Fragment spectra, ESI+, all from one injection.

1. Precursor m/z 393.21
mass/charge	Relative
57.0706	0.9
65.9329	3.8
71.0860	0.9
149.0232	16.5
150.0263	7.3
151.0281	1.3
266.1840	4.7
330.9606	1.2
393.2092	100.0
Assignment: By mass alone: 71.0860 C5H11+, 57.0706 C4H9+. Formula: undetermined. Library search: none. RT 94 s.

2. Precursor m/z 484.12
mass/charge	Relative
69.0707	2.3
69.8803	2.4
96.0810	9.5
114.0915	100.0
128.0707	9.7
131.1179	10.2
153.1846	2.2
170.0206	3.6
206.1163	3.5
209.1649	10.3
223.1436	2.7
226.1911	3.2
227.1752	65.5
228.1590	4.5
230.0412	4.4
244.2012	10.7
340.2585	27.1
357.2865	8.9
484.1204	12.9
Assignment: By mass alone: 131.1179 C6H15N2O+, 128.0707 C6H10NO2+, 114.0915 C6H12NO+, 96.0810 C6H10N+. Formula: undetermined. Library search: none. RT 96 s.

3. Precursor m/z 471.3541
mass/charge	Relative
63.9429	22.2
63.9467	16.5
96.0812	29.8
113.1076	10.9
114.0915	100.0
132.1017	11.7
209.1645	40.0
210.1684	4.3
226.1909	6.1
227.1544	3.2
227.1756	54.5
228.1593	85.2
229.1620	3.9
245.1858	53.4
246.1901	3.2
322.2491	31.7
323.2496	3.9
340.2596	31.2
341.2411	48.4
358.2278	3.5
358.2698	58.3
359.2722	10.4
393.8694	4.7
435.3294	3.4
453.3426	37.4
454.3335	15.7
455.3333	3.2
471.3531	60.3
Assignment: By mass alone: 132.1017 C6H14NO2+, 114.0915 C6H12NO+, 113.1076 C6H13N2+, 96.0812 C6H10N+. Formula: undetermined. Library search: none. RT 100 s.

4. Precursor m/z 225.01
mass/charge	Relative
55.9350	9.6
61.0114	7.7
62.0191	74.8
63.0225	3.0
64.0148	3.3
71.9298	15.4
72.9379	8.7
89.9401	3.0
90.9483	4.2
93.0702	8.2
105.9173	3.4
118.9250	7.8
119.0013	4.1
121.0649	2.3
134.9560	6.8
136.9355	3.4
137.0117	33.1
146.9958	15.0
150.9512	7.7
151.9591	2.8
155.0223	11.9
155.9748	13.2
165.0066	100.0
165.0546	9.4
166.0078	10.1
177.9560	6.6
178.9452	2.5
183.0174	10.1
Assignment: Formula: undetermined. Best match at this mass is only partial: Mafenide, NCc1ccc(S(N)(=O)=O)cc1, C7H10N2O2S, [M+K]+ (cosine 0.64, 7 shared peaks). RT 104 s.

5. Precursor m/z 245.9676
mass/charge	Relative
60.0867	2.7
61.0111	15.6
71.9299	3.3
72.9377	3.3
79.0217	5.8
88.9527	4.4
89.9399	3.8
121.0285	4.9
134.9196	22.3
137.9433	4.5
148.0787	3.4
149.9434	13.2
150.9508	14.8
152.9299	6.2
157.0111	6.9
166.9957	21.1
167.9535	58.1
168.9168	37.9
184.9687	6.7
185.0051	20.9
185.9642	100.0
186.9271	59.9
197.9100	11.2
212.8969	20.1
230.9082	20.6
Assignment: Reads as inorganic or metal-containing ion. RT 105 s.

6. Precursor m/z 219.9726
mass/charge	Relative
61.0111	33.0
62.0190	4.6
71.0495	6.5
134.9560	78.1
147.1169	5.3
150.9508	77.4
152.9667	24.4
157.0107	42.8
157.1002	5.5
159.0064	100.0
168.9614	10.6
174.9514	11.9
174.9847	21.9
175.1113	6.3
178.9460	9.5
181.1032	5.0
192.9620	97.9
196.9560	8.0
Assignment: Reads as inorganic or metal-containing ion. RT 105 s.

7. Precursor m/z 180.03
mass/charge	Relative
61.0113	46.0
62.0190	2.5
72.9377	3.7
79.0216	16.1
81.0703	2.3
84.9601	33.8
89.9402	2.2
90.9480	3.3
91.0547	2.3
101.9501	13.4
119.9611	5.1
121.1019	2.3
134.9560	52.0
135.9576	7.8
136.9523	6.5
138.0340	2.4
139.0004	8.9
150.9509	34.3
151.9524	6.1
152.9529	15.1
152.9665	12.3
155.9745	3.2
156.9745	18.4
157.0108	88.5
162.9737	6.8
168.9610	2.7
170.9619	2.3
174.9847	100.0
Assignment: Reads as inorganic or metal-containing ion. RT 106 s.

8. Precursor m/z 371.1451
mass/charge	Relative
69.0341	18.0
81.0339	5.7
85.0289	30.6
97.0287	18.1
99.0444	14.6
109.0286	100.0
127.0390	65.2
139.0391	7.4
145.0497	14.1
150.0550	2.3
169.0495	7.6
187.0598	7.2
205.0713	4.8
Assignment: By mass alone: 145.0497 C6H9O4+, 139.0391 C7H7O3+, 127.0390 C6H7O3+, 109.0286 C6H5O2+, 99.0444 C5H7O2+, 97.0287 C5H5O2+, 85.0289 C4H5O2+, 81.0339 C5H5O+, 69.0341 C4H5O+. Formula: undetermined. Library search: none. RT 107 s.

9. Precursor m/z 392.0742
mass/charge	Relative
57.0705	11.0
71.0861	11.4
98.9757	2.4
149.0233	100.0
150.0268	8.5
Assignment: By mass alone: 71.0861 C5H11+, 57.0705 C4H9+. Formula: undetermined. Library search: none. RT 107 s.

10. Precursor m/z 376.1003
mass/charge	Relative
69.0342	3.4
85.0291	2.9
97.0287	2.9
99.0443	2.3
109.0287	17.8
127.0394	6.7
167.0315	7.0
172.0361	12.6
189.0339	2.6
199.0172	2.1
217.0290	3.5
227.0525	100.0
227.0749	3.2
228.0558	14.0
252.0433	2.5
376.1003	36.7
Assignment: By mass alone: 127.0394 C6H7O3+, 109.0287 C6H5O2+. Formula: undetermined. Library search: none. RT 107 s.

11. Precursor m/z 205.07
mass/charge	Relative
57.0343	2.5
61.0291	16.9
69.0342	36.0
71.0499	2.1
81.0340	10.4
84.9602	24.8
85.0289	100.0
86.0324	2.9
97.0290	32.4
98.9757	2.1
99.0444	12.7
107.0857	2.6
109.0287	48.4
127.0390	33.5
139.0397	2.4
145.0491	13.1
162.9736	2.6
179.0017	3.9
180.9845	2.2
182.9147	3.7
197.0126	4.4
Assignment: By mass alone: 127.0390 C6H7O3+, 99.0444 C5H7O2+, 97.0290 C5H5O2+, 85.0289 C4H5O2+, 81.0340 C5H5O+, 69.0342 C4H5O+, 61.0291 C2H5O2+. Formula: undetermined. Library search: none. RT 108 s.

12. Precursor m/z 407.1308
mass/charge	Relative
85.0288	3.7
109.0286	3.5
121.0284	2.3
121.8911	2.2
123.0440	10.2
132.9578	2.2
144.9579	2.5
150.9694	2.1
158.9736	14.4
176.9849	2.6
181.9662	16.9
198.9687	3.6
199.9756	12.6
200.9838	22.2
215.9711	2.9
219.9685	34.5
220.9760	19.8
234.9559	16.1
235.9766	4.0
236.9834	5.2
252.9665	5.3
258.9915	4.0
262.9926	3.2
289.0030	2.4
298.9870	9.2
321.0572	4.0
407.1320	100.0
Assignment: By mass alone: 123.0440 C7H7O2+, 109.0286 C6H5O2+, 85.0288 C4H5O2+. Formula: undetermined. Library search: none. RT 109 s.

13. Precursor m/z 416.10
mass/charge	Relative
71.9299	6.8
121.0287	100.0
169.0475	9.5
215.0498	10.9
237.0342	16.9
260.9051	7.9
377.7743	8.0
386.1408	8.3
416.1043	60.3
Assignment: Formula: undetermined. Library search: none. RT 113 s.

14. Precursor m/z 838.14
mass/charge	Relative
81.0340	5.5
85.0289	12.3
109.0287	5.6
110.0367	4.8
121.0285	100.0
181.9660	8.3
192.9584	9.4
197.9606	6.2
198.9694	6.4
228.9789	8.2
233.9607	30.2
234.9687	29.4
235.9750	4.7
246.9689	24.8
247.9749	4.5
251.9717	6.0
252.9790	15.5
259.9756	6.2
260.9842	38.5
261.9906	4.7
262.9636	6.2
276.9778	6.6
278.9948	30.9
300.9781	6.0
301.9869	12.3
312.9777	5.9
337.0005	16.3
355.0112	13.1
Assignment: By mass alone: 109.0287 C6H5O2+, 85.0289 C4H5O2+, 81.0340 C5H5O+. Formula: undetermined. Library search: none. RT 113 s.

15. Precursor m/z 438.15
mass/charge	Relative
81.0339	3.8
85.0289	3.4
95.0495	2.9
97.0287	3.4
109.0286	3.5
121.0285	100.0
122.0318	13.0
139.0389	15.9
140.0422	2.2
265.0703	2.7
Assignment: By mass alone: 139.0389 C7H7O3+. Formula: undetermined. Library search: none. RT 114 s.

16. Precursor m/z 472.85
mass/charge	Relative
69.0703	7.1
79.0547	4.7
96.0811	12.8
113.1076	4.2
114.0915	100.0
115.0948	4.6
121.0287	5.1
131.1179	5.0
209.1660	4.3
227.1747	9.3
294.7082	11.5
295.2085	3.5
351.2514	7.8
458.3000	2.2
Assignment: By mass alone: 114.0915 C6H12NO+, 96.0811 C6H10N+, 69.0703 C5H9+. Formula: undetermined. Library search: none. RT 123 s.

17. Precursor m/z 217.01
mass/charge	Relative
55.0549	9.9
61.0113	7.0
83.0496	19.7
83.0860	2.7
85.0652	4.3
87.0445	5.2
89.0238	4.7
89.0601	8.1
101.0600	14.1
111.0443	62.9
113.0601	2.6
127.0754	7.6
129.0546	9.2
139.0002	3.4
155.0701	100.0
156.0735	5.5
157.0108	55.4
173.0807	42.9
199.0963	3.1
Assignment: Formula: undetermined. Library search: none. RT 126 s.

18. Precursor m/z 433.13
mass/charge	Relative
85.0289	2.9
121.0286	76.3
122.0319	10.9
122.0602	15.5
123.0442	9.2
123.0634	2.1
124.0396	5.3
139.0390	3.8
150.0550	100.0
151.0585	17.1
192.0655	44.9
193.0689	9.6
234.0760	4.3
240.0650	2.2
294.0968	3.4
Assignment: By mass alone: 124.0396 C6H6NO2+, 123.0442 C7H7O2+, 122.0602 C7H8NO+. Formula: undetermined. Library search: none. RT 132 s.

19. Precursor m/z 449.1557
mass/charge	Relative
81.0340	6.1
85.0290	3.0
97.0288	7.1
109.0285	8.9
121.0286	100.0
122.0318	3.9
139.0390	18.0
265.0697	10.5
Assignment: By mass alone: 139.0390 C7H7O3+, 109.0285 C6H5O2+, 97.0288 C5H5O2+, 81.0340 C5H5O+. Formula: undetermined. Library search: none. RT 132 s.

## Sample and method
Organism or sample type: Euphorbiaceae
Mass spectrometer: Q-Exactive Plus
Preparation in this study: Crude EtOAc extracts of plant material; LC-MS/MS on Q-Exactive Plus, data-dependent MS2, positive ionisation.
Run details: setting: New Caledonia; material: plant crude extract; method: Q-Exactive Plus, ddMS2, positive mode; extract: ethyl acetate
Project: New Caledonian Euphorbiaceae part2
Repository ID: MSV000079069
